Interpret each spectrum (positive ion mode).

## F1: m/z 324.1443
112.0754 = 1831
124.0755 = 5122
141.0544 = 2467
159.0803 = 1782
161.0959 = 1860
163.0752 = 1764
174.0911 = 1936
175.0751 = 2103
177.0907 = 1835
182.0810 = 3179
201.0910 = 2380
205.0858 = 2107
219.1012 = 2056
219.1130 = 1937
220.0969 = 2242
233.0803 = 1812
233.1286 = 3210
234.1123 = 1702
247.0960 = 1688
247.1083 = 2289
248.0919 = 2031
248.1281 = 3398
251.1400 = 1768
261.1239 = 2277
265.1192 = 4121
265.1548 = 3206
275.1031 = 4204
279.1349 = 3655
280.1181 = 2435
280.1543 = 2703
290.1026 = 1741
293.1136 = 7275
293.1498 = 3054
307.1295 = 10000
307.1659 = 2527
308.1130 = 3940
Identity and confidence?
Best ion formula, uncertain: C16H22NO6+. This scan alone may not settle the call. It comes off at 3.4 min.
Peak formulas, by exact mass: m/z 308.1130 C15H18NO6+ (CH4 lost); m/z 290.1026 C15H16NO5+ (CH6O lost); m/z 280.1543 C15H22NO4+ (CO2 lost); m/z 280.1181 C14H18NO5+ (C2H4O lost); m/z 248.1281 C14H18NO3+ (C2H4O3 lost); m/z 248.0919 C13H14NO4+ (C3H8O2 lost); m/z 247.0960 C14H15O4+ (C2H7NO2 lost); m/z 234.1123 C13H16NO3+ (C3H6O3 lost); m/z 233.0803 C13H13O4+ (C3H9NO2 lost); m/z 220.0969 C12H14NO3+ (C4H8O3 lost); m/z 219.1012 C13H15O3+ (C3H7NO3 lost); m/z 205.0858 C12H13O3+ (C4H9NO3 lost); m/z 201.0910 C13H13O2+ (C3H9NO4 lost); m/z 182.0810 C9H12NO3+ (C7H10O3 lost); m/z 177.0907 C11H13O2+ (C5H9NO4 lost); m/z 175.0751 C11H11O2+ (C5H11NO4 lost); m/z 174.0911 C11H12NO+ (C5H10O5 lost); m/z 163.0752 C10H11O2+ (C6H11NO4 lost); m/z 161.0959 C11H13O+ (C5H9NO5 lost); m/z 159.0803 C11H11O+ (C5H11NO5 lost); m/z 141.0544 C7H9O3+ (C9H13NO3 lost)

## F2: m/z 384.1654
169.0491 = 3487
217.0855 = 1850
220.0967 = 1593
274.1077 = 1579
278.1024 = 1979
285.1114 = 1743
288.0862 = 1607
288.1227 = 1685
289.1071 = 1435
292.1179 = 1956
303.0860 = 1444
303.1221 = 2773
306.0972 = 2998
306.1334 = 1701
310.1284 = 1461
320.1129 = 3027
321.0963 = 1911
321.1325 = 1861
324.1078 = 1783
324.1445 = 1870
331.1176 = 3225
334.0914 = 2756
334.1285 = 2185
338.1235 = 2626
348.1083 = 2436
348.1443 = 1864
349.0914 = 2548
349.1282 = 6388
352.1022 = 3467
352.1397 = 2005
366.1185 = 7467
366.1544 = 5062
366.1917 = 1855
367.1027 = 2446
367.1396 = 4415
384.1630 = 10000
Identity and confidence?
The ion is C18H26NO8+. It comes off at 3.3 min.
Peak formulas, by exact mass: m/z 384.1630 precursor; m/z 366.1544 C18H24NO7+ (H2O lost); m/z 349.1282 C18H21O7+ (H2O + NH3 lost); m/z 348.1443 C18H22NO6+ (2 H2O lost); m/z 338.1235 C16H20NO7+ (C2H6O lost); m/z 334.1285 C17H20NO6+ (CH6O2 lost); m/z 331.1176 C18H19O6+ (2 H2O + NH3 lost); m/z 324.1078 C15H18NO7+ (C3H8O lost); m/z 321.1325 C17H21O6+ (CH5NO2 lost); m/z 321.0963 C16H17O7+ (C2H9NO lost); m/z 320.1129 C16H18NO6+ (C2H8O2 lost); m/z 310.1284 C15H20NO6+ (C3H6O2 lost); m/z 306.1334 C16H20NO5+ (C2H6O3 lost); m/z 306.0972 C15H16NO6+ (C3H10O2 lost); m/z 303.1221 C17H19O5+ (CH7NO3 lost); m/z 303.0860 C16H15O6+ (C2H11NO2 lost); m/z 292.1179 C15H18NO5+ (C3H8O3 lost); m/z 289.1071 C16H17O5+ (C2H9NO3 lost); m/z 288.1227 C16H18NO4+ (C2H8O4 lost); m/z 288.0862 C15H14NO5+ (C3H12O3 lost); m/z 285.1114 C17H17O4+ (CH9NO4 lost); m/z 278.1024 C14H16NO5+ (C4H10O3 lost); m/z 274.1077 C15H16NO4+ (C3H10O4 lost); m/z 220.0967 C12H14NO3+ (C6H12O5 lost); m/z 217.0855 C13H13O3+ (C5H13NO5 lost); m/z 169.0491 C8H9O4+

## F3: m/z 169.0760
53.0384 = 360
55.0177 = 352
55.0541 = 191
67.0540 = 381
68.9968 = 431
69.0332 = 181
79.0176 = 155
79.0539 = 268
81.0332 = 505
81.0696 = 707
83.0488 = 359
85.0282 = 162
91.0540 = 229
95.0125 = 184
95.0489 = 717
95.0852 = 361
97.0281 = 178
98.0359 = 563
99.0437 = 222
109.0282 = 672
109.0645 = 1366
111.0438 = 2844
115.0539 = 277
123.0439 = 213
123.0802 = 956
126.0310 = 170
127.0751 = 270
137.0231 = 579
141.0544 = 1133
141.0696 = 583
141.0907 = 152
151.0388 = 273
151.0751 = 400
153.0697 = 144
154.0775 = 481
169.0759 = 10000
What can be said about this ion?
Low-mass fragments fit 141.0696 C11H9+, 115.0539 C9H7+, 95.0852 C7H11+, 91.0540 C7H7+, 81.0696 C6H9+, 79.0539 C6H7+, 67.0540 C5H7+, 55.0541 C4H7+, 53.0384 C4H5+. No formula scored well. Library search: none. It comes off at 3.3 min.

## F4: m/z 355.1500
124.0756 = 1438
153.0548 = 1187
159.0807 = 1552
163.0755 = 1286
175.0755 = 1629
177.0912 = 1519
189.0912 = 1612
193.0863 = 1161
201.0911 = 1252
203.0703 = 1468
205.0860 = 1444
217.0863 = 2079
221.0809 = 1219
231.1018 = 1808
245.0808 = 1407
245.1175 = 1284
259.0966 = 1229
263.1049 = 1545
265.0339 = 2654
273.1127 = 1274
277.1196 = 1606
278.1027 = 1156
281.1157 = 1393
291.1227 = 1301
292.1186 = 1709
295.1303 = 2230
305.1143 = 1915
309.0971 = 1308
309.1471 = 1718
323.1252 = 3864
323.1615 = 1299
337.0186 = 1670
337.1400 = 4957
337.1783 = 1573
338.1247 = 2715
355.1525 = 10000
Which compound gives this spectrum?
Low-mass fragments fit 124.0756 C7H10NO+. No formula scored well. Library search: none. It comes off at 3.4 min.

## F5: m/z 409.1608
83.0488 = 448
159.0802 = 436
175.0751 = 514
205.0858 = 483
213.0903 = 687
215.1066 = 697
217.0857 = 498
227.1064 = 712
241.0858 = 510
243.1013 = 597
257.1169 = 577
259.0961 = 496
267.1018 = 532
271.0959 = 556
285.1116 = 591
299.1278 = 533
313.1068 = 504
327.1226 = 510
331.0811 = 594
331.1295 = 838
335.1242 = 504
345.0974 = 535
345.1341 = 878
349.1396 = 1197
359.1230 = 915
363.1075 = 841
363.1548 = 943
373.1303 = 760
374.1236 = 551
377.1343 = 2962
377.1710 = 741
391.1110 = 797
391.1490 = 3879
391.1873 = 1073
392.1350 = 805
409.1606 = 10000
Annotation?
Likely formula C19H24N2O8 ([M+H]+, ion C19H25N2O8+). It comes off at 3.5 min.
Peak formulas, by exact mass: m/z 409.1606 precursor; m/z 391.1490 C19H23N2O7+ (H2O lost); m/z 377.1343 C18H21N2O7+ (CH4O lost); m/z 374.1236 C19H20NO7+ (H2O + NH3 lost); m/z 363.1548 C18H23N2O6+ (CH2O2 lost); m/z 363.1075 C18H19O8+ (CH6N2 lost); m/z 359.1230 C18H19N2O6+ (CH6O2 lost); m/z 349.1396 C17H21N2O6+ (C2H4O2 lost); m/z 331.0811 C17H15O7+ (C2H10N2O lost); m/z 313.1068 C18H17O5+ (CH8N2O3 lost); m/z 299.1278 C18H19O4+ (CH6N2O4 lost); m/z 285.1116 C17H17O4+ (C2H8N2O4 lost); m/z 271.0959 C16H15O4+ (C3H10N2O4 lost); m/z 267.1018 C17H15O3+ (C2H10N2O5 lost); m/z 259.0961 C15H15O4+ (C4H10N2O4 lost); m/z 257.1169 C16H17O3+ (C3H8N2O5 lost); m/z 243.1013 C15H15O3+ (C4H10N2O5 lost); m/z 241.0858 C15H13O3+ (C4H12N2O5 lost); m/z 227.1064 C15H15O2+ (C4H10N2O6 lost); m/z 217.0857 C13H13O3+ (C6H12N2O5 lost); m/z 215.1066 C14H15O2+ (C5H10N2O6 lost); m/z 213.0903 C14H13O2+ (C5H12N2O6 lost); m/z 205.0858 C12H13O3+; m/z 175.0751 C11H11O2+; m/z 159.0802 C11H11O+; m/z 83.0488 C5H7O+

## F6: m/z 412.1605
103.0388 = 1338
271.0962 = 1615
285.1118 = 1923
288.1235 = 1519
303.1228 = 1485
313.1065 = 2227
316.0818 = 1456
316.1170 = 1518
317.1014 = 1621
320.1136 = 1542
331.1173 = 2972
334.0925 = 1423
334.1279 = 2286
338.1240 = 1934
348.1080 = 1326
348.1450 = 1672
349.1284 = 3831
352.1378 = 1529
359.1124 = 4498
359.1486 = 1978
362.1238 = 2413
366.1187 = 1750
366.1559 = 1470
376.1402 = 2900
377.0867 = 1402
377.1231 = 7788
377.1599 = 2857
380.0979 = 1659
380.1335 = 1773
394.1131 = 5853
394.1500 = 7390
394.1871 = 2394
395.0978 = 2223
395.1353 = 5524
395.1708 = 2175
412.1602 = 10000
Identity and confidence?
The ion is C19H26NO9+. It comes off at 3.3 min.

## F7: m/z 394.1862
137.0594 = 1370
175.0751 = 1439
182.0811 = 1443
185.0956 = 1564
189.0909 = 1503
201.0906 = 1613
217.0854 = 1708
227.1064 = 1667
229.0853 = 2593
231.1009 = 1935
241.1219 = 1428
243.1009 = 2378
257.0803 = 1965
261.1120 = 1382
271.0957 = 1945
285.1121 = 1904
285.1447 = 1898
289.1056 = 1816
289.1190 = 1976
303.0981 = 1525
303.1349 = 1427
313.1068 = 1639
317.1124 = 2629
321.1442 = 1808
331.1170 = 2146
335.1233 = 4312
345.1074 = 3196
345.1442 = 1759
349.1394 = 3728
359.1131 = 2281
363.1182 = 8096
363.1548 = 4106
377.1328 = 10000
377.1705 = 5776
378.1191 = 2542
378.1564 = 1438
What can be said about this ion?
Likely formula C20H24O7 ([M+NH4]+, ion C20H28NO7+). Some main peaks are unassigned, so the spectrum may be mixed. It comes off at 3.3 min.

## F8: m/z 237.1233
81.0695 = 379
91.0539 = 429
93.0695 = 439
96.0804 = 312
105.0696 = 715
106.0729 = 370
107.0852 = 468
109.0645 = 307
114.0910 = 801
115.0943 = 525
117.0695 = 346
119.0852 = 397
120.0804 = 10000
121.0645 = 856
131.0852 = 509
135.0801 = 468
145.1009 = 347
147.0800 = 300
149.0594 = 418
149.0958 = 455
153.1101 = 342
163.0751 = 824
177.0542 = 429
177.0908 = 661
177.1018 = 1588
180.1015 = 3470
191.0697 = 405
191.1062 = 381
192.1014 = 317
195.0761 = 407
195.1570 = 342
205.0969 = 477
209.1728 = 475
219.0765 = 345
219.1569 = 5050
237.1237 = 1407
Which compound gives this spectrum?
[M+H]+ of C12H16N2O3; a weak lead is methyl (2S)-2-[(2-aminoacetyl)amino]-3-phenylpropanoate, COC(=O)C(Cc1ccccc1)NC(=O)CN or something close to it. It comes off at 3.4 min.
Candidates for C12H16N2O3 [M+H]+, with the chance of each: methyl (2S)-2-[(2-aminoacetyl)amino]-3-phenylpropanoate, COC(=O)C(Cc1ccccc1)NC(=O)CN: 0.52; none of these: 0.48
Peak formulas, by exact mass: m/z 237.1237 precursor; m/z 205.0969 C11H13N2O2+ (CH4O lost); m/z 195.0761 C9H11N2O3+ (C3H6 lost); m/z 191.0697 C11H11O3+ (CH6N2 lost); m/z 180.1015 C10H14NO2+ (C2H3NO lost); m/z 177.1018 C10H13N2O+ (C2H4O2 lost); m/z 177.0908 C11H13O2+ (CH4N2O lost); m/z 177.0542 C10H9O3+ (C2H8N2 lost); m/z 163.0751 C10H11O2+ (C2H6N2O lost); m/z 149.0958 C10H13O+ (C2H4N2O2 lost); m/z 149.0594 C9H9O2+ (C3H8N2O lost); m/z 135.0801 C9H11O+ (C3H6N2O2 lost); m/z 131.0852 C10H11+ (C2H6N2O3 lost); m/z 121.0645 C8H9O+ (C4H8N2O2 lost); m/z 120.0804 C8H10N+ (C4H7NO3 lost); m/z 114.0910 C6H12NO+ (C6H5NO2 lost); m/z 107.0852 C8H11+ (C4H6N2O3 lost); m/z 105.0696 C8H9+ (C4H8N2O3 lost); m/z 93.0695 C7H9+ (C5H8N2O3 lost); m/z 91.0539 C7H7+ (C5H10N2O3 lost)

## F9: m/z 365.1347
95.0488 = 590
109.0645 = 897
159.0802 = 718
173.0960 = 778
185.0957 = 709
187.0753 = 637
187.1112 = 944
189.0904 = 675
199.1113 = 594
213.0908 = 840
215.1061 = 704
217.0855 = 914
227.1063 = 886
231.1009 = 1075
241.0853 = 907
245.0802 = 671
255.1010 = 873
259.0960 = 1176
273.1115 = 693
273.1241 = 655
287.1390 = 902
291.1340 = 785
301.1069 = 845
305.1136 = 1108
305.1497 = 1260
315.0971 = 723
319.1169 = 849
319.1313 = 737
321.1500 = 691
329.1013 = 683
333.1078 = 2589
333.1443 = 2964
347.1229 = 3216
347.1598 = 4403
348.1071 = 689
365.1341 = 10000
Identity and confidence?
Mass differences fit H2O to 347.1229, CH4O to 333.1078, C2H4O2 to 305.1136, C2H2O3 to 291.1340. Low-mass fragments fit 109.0645 C7H9O+, 95.0488 C6H7O+. No formula scored well. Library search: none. It comes off at 3.4 min.

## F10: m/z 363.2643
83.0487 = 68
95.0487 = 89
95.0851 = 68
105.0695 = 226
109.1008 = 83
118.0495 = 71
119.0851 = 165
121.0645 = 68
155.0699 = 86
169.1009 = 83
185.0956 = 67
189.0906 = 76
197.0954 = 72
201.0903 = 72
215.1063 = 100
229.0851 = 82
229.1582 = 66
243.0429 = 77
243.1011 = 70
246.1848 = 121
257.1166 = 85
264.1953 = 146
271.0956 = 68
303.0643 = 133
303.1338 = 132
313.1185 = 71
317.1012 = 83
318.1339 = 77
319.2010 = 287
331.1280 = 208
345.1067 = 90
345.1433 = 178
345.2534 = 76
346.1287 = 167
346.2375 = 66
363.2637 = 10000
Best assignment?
Best ion formula, uncertain: C21H35N2O3+. It comes off at 3.5 min.
Peak formulas, by exact mass: m/z 363.2637 precursor; m/z 346.2375 C21H32NO3+ (NH3 lost); m/z 345.2534 C21H33N2O2+ (H2O lost); m/z 319.2010 C18H27N2O3+ (C3H8 lost); m/z 264.1953 C16H26NO2+ (C5H9NO lost); m/z 246.1848 C16H24NO+ (C5H11NO2 lost); m/z 229.1582 C16H21O+ (C5H14N2O2 lost); m/z 197.0954 C14H13O+ (C7H22N2O2 lost); m/z 189.0906 C12H13O2+ (C9H22N2O lost); m/z 185.0956 C13H13O+ (C8H22N2O2 lost); m/z 169.1009 C13H13+ (C8H22N2O3 lost); m/z 155.0699 C8H11O3+; m/z 121.0645 C8H9O+; m/z 119.0851 C9H11+; m/z 118.0495 C4H8NO3+; m/z 109.1008 C8H13+; m/z 105.0695 C8H9+; m/z 95.0851 C7H11+; m/z 95.0487 C6H7O+; m/z 83.0487 C5H7O+

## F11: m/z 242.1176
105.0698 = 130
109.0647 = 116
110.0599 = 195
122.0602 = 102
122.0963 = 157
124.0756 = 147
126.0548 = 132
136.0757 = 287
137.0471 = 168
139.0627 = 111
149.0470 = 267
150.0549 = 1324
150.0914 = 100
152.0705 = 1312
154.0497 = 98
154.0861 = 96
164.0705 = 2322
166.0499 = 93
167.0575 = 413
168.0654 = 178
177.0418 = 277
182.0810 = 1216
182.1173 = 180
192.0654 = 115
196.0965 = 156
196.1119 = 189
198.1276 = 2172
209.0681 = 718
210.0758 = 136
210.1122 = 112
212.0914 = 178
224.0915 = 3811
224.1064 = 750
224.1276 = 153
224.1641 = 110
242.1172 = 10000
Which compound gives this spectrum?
Likely formula C15H15NO2 ([M+H]+, ion C15H16NO2+). It comes off at 3.5 min.
Peak formulas, by exact mass: m/z 242.1172 precursor; m/z 224.1064 C15H14NO+ (H2O lost); m/z 198.1276 C14H16N+ (CO2 lost); m/z 196.1119 C14H14N+ (CH2O2 lost); m/z 164.0705 C9H10NO2+ (C6H6 lost); m/z 152.0705 C8H10NO2+ (C7H6 lost); m/z 150.0549 C8H8NO2+ (C7H8 lost); m/z 136.0757 C8H10NO+ (C7H6O lost); m/z 122.0963 C8H12N+ (C7H4O2 lost); m/z 110.0599 C6H8NO+ (C9H8O lost)

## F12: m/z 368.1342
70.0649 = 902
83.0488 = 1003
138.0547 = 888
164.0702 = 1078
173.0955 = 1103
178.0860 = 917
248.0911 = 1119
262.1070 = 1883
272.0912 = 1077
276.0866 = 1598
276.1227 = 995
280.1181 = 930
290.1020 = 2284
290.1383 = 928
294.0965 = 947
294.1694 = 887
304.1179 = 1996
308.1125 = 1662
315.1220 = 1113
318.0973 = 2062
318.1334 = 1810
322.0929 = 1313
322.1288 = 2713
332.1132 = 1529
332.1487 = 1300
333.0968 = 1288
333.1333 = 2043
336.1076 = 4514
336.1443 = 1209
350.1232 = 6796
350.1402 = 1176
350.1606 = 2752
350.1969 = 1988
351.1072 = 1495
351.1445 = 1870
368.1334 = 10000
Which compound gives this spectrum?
Best ion formula, uncertain: C17H22NO8+. It comes off at 3.4 min.
Peak formulas, by exact mass: m/z 368.1334 precursor; m/z 351.1072 C17H19O8+ (NH3 lost); m/z 350.1232 C17H20NO7+ (H2O lost); m/z 336.1076 C16H18NO7+ (CH4O lost); m/z 333.0968 C17H17O7+ (H2O + NH3 lost); m/z 322.1288 C16H20NO6+ (CH2O2 lost); m/z 318.0973 C16H16NO6+ (CH6O2 lost); m/z 308.1125 C15H18NO6+ (C2H4O2 lost); m/z 304.1179 C16H18NO5+ (CH2O2 + H2O lost); m/z 294.0965 C14H16NO6+ (C3H6O2 lost); m/z 290.1383 C16H20NO4+ (CH2O4 lost); m/z 290.1020 C15H16NO5+ (C2H6O3 lost); m/z 280.1181 C14H18NO5+ (C3H4O3 lost); m/z 276.1227 C15H18NO4+ (C2H4O4 lost); m/z 276.0866 C14H14NO5+ (C3H8O3 lost); m/z 272.0912 C15H14NO4+ (C2H8O4 lost); m/z 262.1070 C14H16NO4+ (C3H6O4 lost); m/z 248.0911 C13H14NO4+ (C4H8O4 lost); m/z 178.0860 C10H12NO2+ (C7H10O6 lost); m/z 173.0955 C12H13O+ (C5H9NO7 lost); m/z 164.0702 C9H10NO2+; m/z 138.0547 C7H8NO2+; m/z 83.0488 C5H7O+; m/z 70.0649 C4H8N+

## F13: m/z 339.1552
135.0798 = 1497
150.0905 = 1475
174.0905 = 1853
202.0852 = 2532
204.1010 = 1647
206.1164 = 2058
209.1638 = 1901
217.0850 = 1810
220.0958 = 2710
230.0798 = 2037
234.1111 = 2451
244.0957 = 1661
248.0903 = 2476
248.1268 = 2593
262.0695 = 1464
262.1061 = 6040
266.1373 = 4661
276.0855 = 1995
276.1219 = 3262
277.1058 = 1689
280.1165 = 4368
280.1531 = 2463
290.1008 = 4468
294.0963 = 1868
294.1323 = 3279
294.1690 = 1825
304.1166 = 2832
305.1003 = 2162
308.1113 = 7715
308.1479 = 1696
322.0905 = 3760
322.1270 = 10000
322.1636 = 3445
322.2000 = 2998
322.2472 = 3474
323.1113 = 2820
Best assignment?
Likely metal adduct ion. It comes off at 3.5 min.

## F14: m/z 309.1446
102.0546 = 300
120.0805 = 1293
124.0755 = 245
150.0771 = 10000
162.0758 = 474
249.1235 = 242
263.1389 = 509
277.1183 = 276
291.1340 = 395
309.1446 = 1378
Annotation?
Best ion formula, uncertain: C15H21N2O5+. It comes off at 3.4 min.

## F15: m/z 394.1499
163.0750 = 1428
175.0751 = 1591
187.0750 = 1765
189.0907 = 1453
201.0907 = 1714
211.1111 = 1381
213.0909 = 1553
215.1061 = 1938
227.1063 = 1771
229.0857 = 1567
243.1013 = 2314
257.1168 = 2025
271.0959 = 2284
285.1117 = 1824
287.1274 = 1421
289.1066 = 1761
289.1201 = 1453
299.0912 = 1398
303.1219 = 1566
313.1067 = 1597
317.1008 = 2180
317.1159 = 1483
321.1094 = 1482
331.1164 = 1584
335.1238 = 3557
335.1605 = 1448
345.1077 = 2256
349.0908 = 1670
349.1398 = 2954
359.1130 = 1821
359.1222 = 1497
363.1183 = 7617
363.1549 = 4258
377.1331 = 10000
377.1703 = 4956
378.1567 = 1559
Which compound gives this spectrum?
Probably not a sample metabolite as such: calcium adduct ion, CaC13H28N3O8+. It comes off at 3.4 min.

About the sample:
MS platform: Orbitrap Fusion Lumos
Preparation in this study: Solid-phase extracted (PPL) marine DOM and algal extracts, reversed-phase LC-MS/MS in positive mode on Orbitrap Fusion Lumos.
Run details: material: algal extract mixed with marine dissolved organic matter; method: positive mode, MS2, Orbitrap Fusion Lumos
Title: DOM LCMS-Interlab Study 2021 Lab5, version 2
